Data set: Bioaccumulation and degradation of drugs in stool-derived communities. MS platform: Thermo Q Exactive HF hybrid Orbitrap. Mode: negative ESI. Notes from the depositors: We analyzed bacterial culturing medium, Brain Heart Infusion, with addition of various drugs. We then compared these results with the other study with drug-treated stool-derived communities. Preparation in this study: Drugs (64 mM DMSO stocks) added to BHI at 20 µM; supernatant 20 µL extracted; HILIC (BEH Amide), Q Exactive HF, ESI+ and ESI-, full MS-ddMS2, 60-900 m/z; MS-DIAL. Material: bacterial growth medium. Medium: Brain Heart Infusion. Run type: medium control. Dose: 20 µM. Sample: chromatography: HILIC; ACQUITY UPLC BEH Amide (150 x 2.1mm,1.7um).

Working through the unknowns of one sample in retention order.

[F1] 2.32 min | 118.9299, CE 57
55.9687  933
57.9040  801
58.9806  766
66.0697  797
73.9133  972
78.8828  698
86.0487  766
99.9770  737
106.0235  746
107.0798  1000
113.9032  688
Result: Reads as inorganic or metal-containing ion.

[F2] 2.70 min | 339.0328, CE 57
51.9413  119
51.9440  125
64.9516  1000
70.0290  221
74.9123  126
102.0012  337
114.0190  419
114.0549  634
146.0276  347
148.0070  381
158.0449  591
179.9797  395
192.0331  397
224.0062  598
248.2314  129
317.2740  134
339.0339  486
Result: Ranked ion formulas (unconfirmed): C10H15N2O7S2- 0.09.

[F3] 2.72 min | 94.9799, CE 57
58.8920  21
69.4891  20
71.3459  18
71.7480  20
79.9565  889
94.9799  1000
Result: The ion is CH3O3S-. May be an in-source fragment.
